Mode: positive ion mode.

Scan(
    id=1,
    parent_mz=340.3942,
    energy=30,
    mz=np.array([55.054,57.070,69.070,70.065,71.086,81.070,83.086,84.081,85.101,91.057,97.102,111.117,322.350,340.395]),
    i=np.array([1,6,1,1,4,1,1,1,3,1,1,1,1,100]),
    assignment=["C4H7+","C4H9+","C5H9+","","C5H11+","","C6H11+","","C6H13+","","C7H13+","C8H15+","","precursor"]
)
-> Composition C23H50N+; not identified further. Class: Organonitrogen compounds. This scan alone may not settle the call. tR 442 s.

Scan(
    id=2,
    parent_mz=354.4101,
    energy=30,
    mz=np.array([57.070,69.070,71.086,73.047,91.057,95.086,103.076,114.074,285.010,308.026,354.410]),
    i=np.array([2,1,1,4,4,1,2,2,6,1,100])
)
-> Reads as siloxane background ion. tR 442 s.

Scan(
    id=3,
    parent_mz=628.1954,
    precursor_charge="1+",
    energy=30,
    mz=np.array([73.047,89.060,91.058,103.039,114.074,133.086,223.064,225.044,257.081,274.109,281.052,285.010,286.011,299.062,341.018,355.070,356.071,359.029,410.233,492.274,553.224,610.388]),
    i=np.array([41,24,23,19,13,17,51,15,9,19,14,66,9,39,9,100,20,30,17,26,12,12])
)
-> Low-mass fragments fit 133.086 C6H13O3+, 103.039 C4H7O3+, 89.060 C4H9O2+. tR 443 s.

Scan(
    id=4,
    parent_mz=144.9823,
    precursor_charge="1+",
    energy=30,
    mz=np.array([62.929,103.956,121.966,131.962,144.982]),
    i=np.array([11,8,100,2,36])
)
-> Reads as inorganic or metal-containing ion. tR 443 s.

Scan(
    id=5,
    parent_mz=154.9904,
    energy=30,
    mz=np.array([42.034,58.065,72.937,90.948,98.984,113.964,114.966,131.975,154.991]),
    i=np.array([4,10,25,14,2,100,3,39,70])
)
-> Reads as inorganic or metal-containing ion. tR 444 s.

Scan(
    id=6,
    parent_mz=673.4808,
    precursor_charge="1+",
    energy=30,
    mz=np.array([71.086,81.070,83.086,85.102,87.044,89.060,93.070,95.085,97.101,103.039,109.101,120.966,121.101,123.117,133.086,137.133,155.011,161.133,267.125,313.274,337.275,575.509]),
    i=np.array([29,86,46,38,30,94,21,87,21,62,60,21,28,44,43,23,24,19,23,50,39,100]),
    assignment=["C5H11+","C6H9+","C6H11+","C6H13+","C4H7O2+","","C7H9+","C7H11+","C7H13+","C4H7O3+","C8H13+","","C9H13+","C9H15+","","C10H17+","C3H8O5P+","C12H17+","","C19H37O3+","C21H37O3+",""]
)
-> Composition C37H70O8P+; not identified further. Class: Glycerophospholipids. tR 444 s.

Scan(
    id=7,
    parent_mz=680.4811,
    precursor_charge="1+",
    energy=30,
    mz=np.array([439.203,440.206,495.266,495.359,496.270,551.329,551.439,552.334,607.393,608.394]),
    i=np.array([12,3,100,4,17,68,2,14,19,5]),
    assignment=["C26H32O4P+","","C30H40O4P+","","","C34H48O4P+","","","C38H56O4P+ loss of C4H11N",""]
)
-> [M+NH4]+ of C42H63O4P; a weak lead is Tris(2,4-di-tert-butylphenyl)phosphate, CC(C)(C)c1ccc(OP(=O)(Oc2ccc(C(C)(C)C)cc2C(C)(C)C)Oc2ccc(C(C)(C)C)cc2C(C)(C)C)c(C(C)(C)C)c1 or something close to it. tR 444 s.
Possible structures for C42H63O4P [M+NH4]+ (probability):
Tris(2,4-di-tert-butylphenyl)phosphate, CC(C)(C)c1ccc(OP(=O)(Oc2ccc(C(C)(C)C)cc2C(C)(C)C)Oc2ccc(C(C)(C)C)cc2C(C)(C)C)c(C(C)(C)C)c1: 0.43
tris(3,5-ditert-butylphenyl) phosphate, CC(C)(C)c1cc(OP(=O)(Oc2cc(C(C)(C)C)cc(C(C)(C)C)c2)Oc2cc(C(C)(C)C)cc(C(C)(C)C)c2)cc(C(C)(C)C)c1: 0.05
other: 0.52

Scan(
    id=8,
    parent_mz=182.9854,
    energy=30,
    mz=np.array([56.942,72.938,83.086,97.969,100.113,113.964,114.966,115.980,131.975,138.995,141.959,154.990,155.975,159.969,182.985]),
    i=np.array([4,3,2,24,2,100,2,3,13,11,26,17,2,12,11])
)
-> Reads as inorganic or metal-containing ion. tR 444 s.

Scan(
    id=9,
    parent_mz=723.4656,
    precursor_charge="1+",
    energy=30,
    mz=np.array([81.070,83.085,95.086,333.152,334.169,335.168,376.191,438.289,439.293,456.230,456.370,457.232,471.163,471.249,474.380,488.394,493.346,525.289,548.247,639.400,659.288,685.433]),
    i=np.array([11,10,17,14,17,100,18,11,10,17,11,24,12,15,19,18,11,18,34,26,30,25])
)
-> Low-mass fragments fit 95.086 C7H11+, 83.085 C6H11+, 81.070 C6H9+. tR 444 s.

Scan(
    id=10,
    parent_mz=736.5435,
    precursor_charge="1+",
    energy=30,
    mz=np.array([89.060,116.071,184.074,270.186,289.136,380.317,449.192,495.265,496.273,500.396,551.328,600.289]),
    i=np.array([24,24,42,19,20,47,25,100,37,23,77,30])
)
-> Low-mass fragments fit 116.071 C5H10NO2+, 89.060 C4H9O2+. Ranked ion formulas (unconfirmed): C39H80NO7P2+ (85% of fragment height). tR 444 s.

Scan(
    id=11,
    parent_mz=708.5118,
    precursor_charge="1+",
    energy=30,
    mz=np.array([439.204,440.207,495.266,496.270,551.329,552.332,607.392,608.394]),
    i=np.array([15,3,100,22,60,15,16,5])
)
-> Ranked ion formulas (unconfirmed): C44H71NO4P+ (62% of fragment height). tR 445 s.

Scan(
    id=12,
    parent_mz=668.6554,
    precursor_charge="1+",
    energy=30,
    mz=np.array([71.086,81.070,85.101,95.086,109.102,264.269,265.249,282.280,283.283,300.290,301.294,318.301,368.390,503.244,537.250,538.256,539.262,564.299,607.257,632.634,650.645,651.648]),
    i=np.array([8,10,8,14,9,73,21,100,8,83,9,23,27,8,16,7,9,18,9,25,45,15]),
    assignment=["C5H11+","C6H9+","C6H13+","C7H11+","C8H13+","C18H34N+","","C18H36NO+","","C18H38NO2+","","C18H40NO3+","C24H50NO+","","","","","","","C42H82NO2+ loss of 2 H2O","C42H84NO3+ loss of H2O",""]
)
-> Tentatively the lipid Cer 42:0;O3 (C42H85NO4, [M+H]+). tR 445 s.

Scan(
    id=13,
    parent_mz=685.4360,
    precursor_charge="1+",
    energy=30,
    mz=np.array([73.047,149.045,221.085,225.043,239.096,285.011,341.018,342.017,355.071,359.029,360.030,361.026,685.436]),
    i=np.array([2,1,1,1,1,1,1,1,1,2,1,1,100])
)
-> Reads as siloxane background ion. tR 445 s.

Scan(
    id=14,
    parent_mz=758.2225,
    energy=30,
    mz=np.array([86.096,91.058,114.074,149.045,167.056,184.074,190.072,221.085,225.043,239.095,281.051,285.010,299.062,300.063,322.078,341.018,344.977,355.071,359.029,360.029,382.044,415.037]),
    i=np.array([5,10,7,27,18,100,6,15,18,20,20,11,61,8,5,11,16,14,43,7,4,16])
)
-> Low-mass fragments fit 149.045 C5H9O5+, 86.096 C5H12N+. tR 445 s.

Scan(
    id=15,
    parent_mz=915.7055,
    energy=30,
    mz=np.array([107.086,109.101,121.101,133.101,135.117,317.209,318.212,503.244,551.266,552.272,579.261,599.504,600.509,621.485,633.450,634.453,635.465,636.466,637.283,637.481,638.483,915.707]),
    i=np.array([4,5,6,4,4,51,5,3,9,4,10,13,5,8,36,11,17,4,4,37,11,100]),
    assignment=["C8H11+","C8H13+","C9H13+","C10H13+","C10H15+","C18H30NaO3+","","","","","","C39H67O4+","","C39H66NaO4+","C39H62NaO5+","","C39H64NaO5+","","","C39H66NaO5+","","precursor"]
)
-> Tentative composition C57H96NaO7+. tR 445 s.

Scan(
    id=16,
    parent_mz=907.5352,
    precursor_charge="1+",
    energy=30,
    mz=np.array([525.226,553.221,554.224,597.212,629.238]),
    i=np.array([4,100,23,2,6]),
    assignment=["","C33H30N4NaO3+","","","C35H34N4NaO6+"]
)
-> Tentative composition C55H72N4NaO6+. tR 446 s.
Possible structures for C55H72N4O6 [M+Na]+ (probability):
Pheophytin-b, C=Cc1c(C)c2cc3nc(c4c5[nH]c(cc6nc(cc1[nH]2)C(C=O)=C6CC)c(C)c5C(=O)C4C(=O)OC)C(CCC(=O)OCC=C(C)CCCC(C)CCCC(C)CCCC(C)C)C3C: 0.13
other: 0.87

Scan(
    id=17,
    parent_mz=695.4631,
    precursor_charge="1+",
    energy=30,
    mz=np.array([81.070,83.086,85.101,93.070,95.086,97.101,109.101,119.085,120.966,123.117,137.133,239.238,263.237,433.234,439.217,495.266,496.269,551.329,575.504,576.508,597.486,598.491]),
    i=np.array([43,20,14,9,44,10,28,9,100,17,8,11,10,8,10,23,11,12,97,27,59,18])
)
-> Composition C37H69NaO8P+; not identified further. tR 446 s.

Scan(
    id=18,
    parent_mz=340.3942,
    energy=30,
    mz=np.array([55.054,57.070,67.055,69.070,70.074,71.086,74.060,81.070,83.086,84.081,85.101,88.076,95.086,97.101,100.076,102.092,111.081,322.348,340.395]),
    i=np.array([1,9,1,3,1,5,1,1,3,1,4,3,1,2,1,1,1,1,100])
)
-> Ranked ion formulas (unconfirmed): C23H50N+ (65% of fragment height). Assuming C23H50N+: assigned ions: 97.101 C7H13+, 85.101 C6H13+, 83.086 C6H11+, 71.086 C5H11+, 69.070 C5H9+, 57.070 C4H9+, 55.054 C4H7+. tR 446 s.

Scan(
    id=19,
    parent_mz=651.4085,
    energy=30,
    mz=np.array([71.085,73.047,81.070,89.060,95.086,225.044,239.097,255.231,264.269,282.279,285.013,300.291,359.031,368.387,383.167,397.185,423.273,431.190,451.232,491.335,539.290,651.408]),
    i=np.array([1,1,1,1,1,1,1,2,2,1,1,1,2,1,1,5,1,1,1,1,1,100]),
    assignment=["C5H11+","","C6H9+","","C7H11+","","","","C18H34N+","C18H36NO+","","","","","C15H23N6O6+","C18H27N3O7+•","C20H35N6O4+","C16H27N6O8+","","C25H43N6O4+","","precursor"]
)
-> Tentative composition C32H55N6O8+. This spectrum alone may not be enough to confirm it. tR 446 s.

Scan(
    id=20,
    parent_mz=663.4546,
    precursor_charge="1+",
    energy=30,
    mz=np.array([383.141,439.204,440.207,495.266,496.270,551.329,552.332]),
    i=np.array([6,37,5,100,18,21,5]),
    assignment=["C22H24O4P+","C26H32O4P+","","C30H40O4P+","","C34H48O4P+",""]
)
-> Likely Tris(2,4-di-tert-butylphenyl)phosphate, CC(C)(C)c1ccc(OP(=O)(Oc2ccc(C(C)(C)C)cc2C(C)(C)C)Oc2ccc(C(C)(C)C)cc2C(C)(C)C)c(C(C)(C)C)c1 (C42H63O4P, [M+H]+). tR 446 s.
Possible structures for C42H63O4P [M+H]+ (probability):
Tris(2,4-di-tert-butylphenyl)phosphate, CC(C)(C)c1ccc(OP(=O)(Oc2ccc(C(C)(C)C)cc2C(C)(C)C)Oc2ccc(C(C)(C)C)cc2C(C)(C)C)c(C(C)(C)C)c1: 0.83
other: 0.17

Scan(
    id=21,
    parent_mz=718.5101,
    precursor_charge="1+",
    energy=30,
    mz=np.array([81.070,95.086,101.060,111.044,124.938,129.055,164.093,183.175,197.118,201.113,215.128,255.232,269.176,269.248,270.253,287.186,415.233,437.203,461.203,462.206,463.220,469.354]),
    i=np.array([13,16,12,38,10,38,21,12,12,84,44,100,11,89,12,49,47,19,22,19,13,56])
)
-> Ranked ion formulas (unconfirmed): C38H72NO11+ (82% of fragment height). Assuming C38H72NO11+: fragment formulas: 469.354 C27H49O6+, 437.203 C19H33O11+, 415.233 C21H35O8+, 287.186 C15H27O5+, 269.248 C17H33O2+, 269.176 C15H25O4+, 255.232 C16H31O2+, 215.128 C11H19O4+, 201.113 C10H17O4+, 197.118 C11H17O3+, 183.175 C12H23O+, 129.055 C6H9O3+, 111.044 C6H7O2+, 101.060 C5H9O2+, 95.086 C7H11+, 81.070 C6H9+. tR 446 s.

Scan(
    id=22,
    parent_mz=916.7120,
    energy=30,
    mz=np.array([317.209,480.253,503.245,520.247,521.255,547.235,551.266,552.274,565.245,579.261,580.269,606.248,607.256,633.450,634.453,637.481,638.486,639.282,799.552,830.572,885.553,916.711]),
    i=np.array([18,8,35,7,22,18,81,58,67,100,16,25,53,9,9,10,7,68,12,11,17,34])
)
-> Tentative composition C57H96NaO7+. What was isolated is the M+1 isotope of that ion. tR 446 s.

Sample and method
MS platform: Thermo Orbitrap Exploris 120
Study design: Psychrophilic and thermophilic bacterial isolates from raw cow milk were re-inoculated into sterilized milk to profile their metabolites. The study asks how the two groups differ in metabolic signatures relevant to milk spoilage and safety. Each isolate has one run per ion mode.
Method: positive ion mode
Group: thermophile
Strain: isolate CR2
Treatment: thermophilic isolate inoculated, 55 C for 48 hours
Material: sterilized milk culture
Dataset: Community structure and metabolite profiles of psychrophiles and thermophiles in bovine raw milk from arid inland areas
